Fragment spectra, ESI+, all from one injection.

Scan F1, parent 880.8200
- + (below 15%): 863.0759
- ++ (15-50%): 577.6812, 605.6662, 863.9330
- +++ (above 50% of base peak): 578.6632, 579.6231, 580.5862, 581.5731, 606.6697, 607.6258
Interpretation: Tentative composition C55H108NO6+. The selected precursor is its M+2 isotope peak. tR 28.8 min.

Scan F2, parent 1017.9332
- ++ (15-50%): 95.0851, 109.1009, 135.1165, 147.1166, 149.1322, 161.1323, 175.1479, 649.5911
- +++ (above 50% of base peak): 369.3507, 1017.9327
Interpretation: Small ions: 161.1323 C12H17+, 149.1322 C11H17+, 147.1166 C11H15+, 135.1165 C10H15+, 109.1009 C8H13+, 95.0851 C7H11+. tR 28.6 min.

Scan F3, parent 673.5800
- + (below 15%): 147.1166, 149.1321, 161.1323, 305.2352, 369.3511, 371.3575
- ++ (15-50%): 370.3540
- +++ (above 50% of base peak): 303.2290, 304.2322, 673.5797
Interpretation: Small ions: 161.1323 C12H17+, 147.1166 C11H15+. tR 28.7 min.

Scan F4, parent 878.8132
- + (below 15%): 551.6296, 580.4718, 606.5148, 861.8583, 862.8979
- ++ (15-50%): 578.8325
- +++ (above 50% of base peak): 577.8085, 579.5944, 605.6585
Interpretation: Tentative composition C55H108NO6+. Confidence 0.64. tR 28.8 min.
Annotated peaks: 605.6585 C42H85O+

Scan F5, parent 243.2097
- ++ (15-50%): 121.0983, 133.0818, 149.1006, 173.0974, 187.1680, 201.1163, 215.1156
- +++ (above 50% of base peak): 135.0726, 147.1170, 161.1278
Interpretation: Ion formula C18H27+; adduct and structure open. This scan alone may not settle the call. Much of the strong signal is not assigned to this ion. tR 28.6 min.

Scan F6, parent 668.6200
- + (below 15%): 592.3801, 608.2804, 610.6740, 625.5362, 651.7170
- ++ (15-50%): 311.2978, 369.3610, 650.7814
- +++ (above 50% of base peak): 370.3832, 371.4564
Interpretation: Tentative composition C41H82NO5+. This scan alone may not settle the call. tR 28.7 min.

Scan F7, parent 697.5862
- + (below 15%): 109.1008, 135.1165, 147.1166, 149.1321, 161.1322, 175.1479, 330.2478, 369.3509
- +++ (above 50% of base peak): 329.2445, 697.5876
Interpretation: Ion C47H78NaO2+, likely [M+Na]+ of C47H78O2; structure open. Class: Steroids and steroid derivatives. Confidence 0.95. tR 28.7 min.
Annotated peaks: 697.5876 C47H78NaO2+ precursor; 369.3509 C27H45+; 329.2445 C20H34NaO2+; 161.1322 C12H17+; 147.1166 C11H15+

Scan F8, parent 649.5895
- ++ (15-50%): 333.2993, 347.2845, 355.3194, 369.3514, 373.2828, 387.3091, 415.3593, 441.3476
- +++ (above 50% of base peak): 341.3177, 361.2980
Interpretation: Tentative composition C45H77O2+. This scan alone may not settle the call. Much of the strong signal is not assigned to this ion. tR 28.7 min.

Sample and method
Mass spectrometer: LTQ Velos ETD
Run type: pooled QC
Method: LC-MS/MS lipidomics, positive mode
Project: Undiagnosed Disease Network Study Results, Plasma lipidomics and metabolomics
